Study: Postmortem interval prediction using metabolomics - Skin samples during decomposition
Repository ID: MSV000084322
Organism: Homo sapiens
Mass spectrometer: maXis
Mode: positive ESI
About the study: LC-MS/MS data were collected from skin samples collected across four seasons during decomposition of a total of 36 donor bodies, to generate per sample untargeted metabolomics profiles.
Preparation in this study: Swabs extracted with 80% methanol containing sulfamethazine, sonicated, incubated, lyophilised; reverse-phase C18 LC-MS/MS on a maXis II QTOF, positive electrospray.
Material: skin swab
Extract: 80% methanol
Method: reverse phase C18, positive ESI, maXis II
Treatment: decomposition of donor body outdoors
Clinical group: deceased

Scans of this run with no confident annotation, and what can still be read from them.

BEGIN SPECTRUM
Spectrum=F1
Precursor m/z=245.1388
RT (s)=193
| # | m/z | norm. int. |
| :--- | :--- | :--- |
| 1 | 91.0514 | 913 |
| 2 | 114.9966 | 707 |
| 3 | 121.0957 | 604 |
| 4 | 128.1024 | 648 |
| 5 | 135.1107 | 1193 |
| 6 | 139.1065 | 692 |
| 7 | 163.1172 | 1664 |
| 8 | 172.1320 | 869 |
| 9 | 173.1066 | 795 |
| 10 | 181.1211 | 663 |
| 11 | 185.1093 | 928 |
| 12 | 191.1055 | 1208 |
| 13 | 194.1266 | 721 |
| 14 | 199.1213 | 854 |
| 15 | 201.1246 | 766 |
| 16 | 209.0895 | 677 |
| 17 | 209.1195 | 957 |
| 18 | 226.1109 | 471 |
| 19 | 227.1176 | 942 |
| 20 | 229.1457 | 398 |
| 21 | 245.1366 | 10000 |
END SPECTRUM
Best ion formula, uncertain: C12H21O5+. This scan alone may not settle the call.

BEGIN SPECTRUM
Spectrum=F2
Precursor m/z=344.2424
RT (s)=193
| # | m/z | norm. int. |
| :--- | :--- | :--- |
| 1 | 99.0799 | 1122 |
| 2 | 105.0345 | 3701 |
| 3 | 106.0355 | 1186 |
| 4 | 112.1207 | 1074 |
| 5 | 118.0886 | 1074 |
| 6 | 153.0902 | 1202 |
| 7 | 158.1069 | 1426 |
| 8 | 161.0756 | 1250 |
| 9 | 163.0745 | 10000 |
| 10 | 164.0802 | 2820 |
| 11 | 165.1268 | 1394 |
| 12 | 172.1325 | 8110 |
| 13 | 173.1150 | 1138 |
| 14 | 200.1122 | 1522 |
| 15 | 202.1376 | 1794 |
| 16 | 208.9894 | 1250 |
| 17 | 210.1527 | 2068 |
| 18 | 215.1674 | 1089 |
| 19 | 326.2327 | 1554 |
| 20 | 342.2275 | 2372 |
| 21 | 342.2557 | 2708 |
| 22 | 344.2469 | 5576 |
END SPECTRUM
Best ion formula, uncertain: C18H34NO5+. Estimated probability 0.56.
Peak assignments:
  99.0799 C6H11O+
  105.0345 C7H5O+
  153.0902 C9H13O2+
  163.0745 C10H11O2+
  165.1268 C11H17O+
  172.1325 C9H18NO2+
  326.2327 C18H32NO4+
  344.2469 C18H34NO5+ precursor

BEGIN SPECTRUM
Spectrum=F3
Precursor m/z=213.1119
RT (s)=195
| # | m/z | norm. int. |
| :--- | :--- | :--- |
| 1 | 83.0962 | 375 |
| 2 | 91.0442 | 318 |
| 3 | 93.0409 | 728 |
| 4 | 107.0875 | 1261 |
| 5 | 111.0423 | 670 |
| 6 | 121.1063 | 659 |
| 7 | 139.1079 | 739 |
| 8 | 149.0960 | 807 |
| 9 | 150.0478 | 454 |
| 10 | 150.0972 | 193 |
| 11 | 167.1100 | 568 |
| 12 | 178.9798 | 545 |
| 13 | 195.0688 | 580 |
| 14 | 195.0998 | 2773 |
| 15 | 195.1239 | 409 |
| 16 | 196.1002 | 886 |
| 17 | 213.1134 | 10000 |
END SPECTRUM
Best ion formula, uncertain: C11H17O4+.

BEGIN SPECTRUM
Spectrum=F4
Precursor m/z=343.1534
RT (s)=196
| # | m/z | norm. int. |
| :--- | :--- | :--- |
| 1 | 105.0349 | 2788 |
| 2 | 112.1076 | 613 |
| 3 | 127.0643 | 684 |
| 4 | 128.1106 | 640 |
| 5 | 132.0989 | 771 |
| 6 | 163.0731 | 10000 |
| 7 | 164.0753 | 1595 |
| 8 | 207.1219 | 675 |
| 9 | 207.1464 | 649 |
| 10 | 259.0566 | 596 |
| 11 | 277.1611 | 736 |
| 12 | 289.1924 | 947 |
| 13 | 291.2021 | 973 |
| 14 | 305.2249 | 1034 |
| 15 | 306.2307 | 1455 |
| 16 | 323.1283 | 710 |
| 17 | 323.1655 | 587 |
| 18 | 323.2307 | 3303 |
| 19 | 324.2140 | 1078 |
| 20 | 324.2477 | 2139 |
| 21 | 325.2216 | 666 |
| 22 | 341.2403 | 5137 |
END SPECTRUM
Best ion formula, uncertain: C20H23O5+. Some main peaks are unassigned, so the spectrum may be mixed.

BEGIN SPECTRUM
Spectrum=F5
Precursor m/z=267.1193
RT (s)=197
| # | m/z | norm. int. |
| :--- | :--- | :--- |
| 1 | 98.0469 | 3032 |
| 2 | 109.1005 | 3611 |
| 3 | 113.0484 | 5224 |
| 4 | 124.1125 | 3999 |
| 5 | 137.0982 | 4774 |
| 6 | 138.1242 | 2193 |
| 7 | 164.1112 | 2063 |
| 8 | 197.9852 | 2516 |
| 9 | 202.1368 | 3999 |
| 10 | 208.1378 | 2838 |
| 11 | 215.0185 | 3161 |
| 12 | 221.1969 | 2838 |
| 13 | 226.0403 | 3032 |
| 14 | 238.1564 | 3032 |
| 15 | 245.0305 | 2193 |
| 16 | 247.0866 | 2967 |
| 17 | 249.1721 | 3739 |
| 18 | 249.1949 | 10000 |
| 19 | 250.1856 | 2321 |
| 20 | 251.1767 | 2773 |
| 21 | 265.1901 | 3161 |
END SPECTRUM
Best ion formula, uncertain: C12H20NaO5+. Another ion of the same compound would help confirm this.

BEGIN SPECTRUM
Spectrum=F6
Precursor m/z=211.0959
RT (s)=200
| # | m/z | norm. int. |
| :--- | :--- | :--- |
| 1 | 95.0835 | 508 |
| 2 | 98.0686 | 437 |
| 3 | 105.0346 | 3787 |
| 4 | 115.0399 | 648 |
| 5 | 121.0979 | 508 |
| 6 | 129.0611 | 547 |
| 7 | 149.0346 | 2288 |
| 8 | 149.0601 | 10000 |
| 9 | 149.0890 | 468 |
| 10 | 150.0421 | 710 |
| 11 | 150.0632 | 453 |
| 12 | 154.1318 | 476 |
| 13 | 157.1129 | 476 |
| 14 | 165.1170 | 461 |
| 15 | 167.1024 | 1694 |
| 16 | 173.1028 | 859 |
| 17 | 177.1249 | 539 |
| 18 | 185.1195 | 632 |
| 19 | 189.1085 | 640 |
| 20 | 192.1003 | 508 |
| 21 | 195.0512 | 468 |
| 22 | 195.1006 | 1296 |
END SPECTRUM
Likely formula C11H14O4 ([M+H]+, ion C11H15O4+). Estimated probability 0.83.
Peak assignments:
  105.0346 C7H5O+
  115.0399 C5H7O3+
  149.0601 C9H9O2+
Candidates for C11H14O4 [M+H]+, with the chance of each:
  2-(2-Hydroxyethoxy)ethyl benzoate, O=C(OCCOCCO)c1ccccc1: 0.37
  something else: 0.63

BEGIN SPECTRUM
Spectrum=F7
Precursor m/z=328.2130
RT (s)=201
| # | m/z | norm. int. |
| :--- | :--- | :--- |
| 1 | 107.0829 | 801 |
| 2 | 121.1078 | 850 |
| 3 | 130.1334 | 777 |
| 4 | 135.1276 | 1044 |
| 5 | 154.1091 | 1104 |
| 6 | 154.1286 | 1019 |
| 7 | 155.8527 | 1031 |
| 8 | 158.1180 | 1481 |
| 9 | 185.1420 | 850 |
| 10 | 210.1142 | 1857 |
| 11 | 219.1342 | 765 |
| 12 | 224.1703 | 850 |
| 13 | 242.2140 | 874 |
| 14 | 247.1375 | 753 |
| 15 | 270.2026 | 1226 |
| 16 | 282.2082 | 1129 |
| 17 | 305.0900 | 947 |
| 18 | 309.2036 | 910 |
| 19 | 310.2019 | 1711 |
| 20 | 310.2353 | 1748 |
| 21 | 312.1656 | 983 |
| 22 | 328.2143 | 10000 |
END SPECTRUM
Best ion formula, uncertain: C17H30NO5+.

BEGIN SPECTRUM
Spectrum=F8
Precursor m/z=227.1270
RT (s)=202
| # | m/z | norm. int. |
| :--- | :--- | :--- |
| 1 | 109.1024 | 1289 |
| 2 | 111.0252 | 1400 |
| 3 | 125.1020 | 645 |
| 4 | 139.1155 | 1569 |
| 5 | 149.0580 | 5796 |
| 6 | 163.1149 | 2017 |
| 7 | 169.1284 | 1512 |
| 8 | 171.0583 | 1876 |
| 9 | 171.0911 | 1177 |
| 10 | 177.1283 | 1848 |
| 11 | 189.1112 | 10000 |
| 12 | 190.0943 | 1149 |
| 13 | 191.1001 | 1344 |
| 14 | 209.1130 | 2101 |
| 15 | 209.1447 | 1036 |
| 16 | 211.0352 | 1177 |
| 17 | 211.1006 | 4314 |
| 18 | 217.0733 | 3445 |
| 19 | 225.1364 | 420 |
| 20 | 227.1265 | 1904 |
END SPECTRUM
Best ion formula, uncertain: C12H19O4+. This scan alone may not settle the call.

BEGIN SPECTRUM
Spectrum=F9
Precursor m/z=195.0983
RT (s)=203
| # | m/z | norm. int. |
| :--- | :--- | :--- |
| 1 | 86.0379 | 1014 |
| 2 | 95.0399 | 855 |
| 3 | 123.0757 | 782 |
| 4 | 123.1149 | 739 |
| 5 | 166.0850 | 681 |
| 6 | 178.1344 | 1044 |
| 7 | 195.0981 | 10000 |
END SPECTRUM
Best ion formula, uncertain: C9H16NaO3+. This scan alone may not settle the call.

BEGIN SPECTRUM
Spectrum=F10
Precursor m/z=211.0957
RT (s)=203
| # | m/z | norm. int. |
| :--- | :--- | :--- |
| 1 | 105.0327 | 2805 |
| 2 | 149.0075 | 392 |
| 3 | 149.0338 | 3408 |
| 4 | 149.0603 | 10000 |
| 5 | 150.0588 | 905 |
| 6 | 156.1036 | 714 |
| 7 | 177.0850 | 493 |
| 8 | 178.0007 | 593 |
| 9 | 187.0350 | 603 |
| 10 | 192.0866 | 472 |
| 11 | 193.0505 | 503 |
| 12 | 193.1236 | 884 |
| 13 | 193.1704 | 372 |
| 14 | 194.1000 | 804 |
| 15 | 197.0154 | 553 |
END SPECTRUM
Tentatively 2-(2-Hydroxyethoxy)ethyl benzoate, O=C(OCCOCCO)c1ccccc1 (C11H14O4, [M+H]+). This scan alone may not settle the call. Estimated probability 0.52.
Peak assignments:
  105.0327 C7H5O+
  149.0603 C9H9O2+
Candidates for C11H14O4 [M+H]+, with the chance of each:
  2-(2-Hydroxyethoxy)ethyl benzoate, O=C(OCCOCCO)c1ccccc1: 0.52
  2-(1-hydroxyethoxy)ethyl benzoate, CC(O)OCCOC(=O)c1ccccc1: 0.03
  something else: 0.45

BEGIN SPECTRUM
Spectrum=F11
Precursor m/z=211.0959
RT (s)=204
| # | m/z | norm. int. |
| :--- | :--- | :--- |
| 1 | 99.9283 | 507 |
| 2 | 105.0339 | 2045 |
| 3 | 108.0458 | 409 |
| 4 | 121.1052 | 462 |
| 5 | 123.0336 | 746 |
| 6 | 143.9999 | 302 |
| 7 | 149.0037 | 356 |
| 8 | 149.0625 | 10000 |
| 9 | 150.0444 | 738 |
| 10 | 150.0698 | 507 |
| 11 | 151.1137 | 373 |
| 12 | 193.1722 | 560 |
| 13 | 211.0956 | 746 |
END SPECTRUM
The ion is C11H15O4+. This scan alone may not settle the call. Some main peaks are unassigned, so the spectrum may be mixed.

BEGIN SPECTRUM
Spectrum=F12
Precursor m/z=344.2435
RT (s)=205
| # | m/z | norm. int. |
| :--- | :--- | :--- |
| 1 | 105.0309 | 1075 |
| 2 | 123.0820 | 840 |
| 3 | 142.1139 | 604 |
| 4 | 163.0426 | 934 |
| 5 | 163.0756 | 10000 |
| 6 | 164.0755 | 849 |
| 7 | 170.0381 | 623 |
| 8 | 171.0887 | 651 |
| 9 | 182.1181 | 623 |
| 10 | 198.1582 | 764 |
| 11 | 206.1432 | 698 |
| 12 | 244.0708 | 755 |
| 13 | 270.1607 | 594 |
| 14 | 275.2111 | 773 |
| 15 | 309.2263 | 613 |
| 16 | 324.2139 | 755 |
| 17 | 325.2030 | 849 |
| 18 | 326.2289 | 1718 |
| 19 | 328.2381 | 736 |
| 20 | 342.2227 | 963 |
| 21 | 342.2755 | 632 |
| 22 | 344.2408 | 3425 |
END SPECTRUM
Best ion formula, uncertain: C18H34NO5+. This spectrum alone may not be enough to confirm it. Estimated probability 0.63.
Peak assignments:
  123.0820 C8H11O+
  163.0756 C10H11O2+
  182.1181 C10H16NO2+
  344.2408 C18H34NO5+ precursor

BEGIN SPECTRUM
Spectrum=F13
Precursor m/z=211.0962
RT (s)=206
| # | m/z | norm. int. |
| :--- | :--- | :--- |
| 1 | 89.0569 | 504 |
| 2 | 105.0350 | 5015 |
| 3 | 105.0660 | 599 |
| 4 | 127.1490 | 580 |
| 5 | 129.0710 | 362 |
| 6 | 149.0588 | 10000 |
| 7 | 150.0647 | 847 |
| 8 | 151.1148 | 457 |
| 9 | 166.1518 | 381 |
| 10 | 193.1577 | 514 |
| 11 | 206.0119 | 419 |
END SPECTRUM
[M+H]+ of C11H14O4, probably 2-(2-Hydroxyethoxy)ethyl benzoate, O=C(OCCOCCO)c1ccccc1. Likely class: Benzene and substituted derivatives. This scan alone may not settle the call. Estimated probability 0.77.
Peak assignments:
  105.0350 C7H5O+ benzoyl
  149.0588 C9H9O2+
Candidates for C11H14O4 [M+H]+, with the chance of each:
  2-(2-Hydroxyethoxy)ethyl benzoate, O=C(OCCOCCO)c1ccccc1: 0.77
  something else: 0.23

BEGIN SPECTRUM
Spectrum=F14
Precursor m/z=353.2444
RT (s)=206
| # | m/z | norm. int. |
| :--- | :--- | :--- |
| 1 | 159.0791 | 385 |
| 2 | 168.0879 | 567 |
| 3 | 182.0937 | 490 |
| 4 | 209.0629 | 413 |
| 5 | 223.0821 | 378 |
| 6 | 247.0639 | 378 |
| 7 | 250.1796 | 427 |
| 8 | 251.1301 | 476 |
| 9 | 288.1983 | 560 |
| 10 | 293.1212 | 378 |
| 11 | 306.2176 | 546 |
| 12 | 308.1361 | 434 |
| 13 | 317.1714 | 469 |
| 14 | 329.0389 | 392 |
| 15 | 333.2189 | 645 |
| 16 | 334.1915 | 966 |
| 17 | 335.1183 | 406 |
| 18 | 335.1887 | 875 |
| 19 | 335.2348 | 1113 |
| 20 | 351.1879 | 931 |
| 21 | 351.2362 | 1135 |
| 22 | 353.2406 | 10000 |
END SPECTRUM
Best ion formula, uncertain: C19H33N2O4+. This scan alone may not settle the call.

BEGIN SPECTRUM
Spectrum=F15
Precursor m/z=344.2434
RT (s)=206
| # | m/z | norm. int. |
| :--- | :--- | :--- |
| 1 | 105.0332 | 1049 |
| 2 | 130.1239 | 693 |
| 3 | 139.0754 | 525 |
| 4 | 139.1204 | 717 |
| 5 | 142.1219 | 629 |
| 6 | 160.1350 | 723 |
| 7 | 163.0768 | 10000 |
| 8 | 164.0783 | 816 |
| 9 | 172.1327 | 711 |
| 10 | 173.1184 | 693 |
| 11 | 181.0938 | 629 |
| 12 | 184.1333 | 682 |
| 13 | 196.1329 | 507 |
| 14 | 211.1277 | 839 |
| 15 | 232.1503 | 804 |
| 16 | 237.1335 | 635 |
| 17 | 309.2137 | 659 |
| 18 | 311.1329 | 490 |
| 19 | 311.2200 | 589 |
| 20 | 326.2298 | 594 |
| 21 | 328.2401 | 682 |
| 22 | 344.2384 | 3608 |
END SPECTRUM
Best ion formula, uncertain: C18H34NO5+. This spectrum alone may not be enough to confirm it. Estimated probability 0.65.
Peak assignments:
  105.0332 C7H5O+
  139.0754 C8H11O2+
  160.1350 C8H18NO2+
  163.0768 C10H11O2+
  172.1327 C9H18NO2+
  173.1184 C9H17O3+
  184.1333 C10H18NO2+
  196.1329 C11H18NO2+
  326.2298 C18H32NO4+

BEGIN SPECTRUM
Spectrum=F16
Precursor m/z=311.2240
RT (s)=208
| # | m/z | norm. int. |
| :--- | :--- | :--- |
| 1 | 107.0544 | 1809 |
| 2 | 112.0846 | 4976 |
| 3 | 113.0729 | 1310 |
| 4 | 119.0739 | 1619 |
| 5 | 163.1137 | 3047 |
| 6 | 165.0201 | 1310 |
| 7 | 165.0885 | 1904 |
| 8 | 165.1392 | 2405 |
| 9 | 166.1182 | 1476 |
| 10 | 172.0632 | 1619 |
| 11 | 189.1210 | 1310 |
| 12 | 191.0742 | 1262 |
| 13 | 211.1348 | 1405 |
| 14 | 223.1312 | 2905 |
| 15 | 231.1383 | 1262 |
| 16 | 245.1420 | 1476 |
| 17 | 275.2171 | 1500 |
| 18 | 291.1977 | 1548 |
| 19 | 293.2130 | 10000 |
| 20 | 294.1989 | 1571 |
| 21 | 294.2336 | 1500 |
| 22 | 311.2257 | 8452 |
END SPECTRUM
Losses from the precursor: NH3 to 294.1989, H2O to 293.2130. By mass alone: 165.1392 C10H17N2+.

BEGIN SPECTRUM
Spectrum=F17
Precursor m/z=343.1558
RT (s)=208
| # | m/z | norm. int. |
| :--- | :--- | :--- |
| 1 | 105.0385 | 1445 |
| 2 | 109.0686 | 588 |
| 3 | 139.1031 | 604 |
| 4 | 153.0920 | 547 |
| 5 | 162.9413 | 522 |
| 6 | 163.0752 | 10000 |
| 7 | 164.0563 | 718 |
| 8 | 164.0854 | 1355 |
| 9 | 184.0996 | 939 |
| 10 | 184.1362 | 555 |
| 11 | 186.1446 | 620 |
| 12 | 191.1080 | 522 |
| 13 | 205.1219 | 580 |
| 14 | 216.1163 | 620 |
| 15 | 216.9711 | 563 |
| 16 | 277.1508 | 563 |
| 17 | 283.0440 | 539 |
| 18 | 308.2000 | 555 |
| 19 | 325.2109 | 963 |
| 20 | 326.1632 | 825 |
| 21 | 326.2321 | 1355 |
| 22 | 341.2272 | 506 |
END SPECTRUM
[M+H]+ of C20H22O5; probably Di(propylene glycol) dibenzoate, CC(COCC(C)OC(=O)c1ccccc1)OC(=O)c1ccccc1 or a near isomer. Estimated probability 0.75.
Peak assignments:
  153.0920 C9H13O2+
  163.0752 C10H11O2+
  191.1080 C12H15O2+
  205.1219 C13H17O2+
Candidates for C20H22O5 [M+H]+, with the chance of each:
  Di(propylene glycol) dibenzoate, CC(COCC(C)OC(=O)c1ccccc1)OC(=O)c1ccccc1: 0.43
  something else: 0.57

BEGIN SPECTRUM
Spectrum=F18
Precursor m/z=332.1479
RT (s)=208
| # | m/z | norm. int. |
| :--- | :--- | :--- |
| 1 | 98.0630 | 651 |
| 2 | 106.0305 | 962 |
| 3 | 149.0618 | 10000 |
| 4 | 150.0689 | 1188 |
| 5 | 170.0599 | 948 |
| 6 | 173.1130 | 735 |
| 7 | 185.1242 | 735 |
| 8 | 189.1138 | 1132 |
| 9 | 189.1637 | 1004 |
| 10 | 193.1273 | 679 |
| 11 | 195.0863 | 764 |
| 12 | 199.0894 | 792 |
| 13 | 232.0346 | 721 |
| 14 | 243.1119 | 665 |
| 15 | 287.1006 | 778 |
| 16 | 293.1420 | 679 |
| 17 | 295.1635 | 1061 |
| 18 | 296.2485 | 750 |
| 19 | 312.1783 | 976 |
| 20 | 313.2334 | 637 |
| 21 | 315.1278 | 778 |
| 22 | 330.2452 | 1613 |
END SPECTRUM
Best ion formula, uncertain: C18H22NO5+. Some main peaks are unassigned, so the spectrum may be mixed.

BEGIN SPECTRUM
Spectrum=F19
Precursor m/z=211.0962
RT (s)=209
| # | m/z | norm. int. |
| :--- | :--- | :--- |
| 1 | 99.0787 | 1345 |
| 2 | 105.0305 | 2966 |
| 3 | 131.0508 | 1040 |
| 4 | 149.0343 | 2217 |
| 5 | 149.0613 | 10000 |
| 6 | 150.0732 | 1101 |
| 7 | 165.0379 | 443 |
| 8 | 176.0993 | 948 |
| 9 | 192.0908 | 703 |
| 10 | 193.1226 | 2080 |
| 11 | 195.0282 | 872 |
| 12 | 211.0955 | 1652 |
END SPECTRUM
[M+H]+ of C11H14O4, probably 2-(2-Hydroxyethoxy)ethyl benzoate, O=C(OCCOCCO)c1ccccc1. Likely class: Benzene and substituted derivatives. This scan alone may not settle the call. Estimated probability 0.77.
Peak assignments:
  99.0787 C6H11O+
  131.0508 C9H7O+
  149.0613 C9H9O2+
  211.0955 C11H15O4+ precursor
Candidates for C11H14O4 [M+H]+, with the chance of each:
  2-(2-Hydroxyethoxy)ethyl benzoate, O=C(OCCOCCO)c1ccccc1: 0.77
  something else: 0.23

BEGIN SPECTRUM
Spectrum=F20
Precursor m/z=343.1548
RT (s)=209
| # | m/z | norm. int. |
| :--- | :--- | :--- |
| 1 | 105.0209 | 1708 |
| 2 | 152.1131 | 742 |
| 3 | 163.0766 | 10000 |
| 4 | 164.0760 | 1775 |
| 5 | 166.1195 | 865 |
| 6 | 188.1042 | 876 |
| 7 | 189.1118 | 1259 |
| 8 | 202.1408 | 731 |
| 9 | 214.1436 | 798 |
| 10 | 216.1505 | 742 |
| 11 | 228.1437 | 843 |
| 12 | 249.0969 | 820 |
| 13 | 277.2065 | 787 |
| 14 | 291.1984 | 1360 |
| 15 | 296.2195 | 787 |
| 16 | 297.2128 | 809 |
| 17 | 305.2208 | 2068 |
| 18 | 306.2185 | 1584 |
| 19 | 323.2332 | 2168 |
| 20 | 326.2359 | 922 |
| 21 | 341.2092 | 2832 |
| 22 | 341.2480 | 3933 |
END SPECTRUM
The ion is C20H23O5+. This scan alone may not settle the call.

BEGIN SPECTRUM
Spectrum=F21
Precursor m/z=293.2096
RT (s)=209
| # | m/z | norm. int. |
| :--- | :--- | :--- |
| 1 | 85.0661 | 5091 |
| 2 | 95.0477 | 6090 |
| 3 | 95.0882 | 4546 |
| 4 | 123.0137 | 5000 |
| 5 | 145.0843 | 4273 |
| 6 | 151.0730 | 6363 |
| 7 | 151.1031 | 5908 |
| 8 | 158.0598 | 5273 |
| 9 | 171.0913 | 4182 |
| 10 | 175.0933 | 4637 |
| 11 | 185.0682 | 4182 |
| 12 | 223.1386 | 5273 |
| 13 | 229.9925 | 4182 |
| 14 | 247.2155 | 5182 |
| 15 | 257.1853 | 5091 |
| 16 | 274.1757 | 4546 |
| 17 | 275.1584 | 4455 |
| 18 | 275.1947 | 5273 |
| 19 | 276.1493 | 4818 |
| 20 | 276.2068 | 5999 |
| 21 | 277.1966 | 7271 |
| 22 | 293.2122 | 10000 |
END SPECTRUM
Best ion formula, uncertain: C18H29O3+. This scan alone may not settle the call. Some main peaks are unassigned, so the spectrum may be mixed.

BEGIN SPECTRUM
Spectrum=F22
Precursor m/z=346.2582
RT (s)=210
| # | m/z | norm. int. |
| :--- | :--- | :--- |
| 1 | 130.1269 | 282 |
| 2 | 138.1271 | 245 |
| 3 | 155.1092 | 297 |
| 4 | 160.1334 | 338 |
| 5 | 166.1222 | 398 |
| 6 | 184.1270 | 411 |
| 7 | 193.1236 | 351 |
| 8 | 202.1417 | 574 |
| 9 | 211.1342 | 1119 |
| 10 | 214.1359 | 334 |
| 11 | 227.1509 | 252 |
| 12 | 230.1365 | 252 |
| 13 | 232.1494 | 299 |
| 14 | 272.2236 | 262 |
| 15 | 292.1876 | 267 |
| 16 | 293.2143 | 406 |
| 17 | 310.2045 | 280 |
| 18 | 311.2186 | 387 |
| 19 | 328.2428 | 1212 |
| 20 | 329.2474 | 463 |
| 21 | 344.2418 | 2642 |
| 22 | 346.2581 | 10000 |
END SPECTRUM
Best ion formula, uncertain: C18H36NO5+. This scan alone may not settle the call.
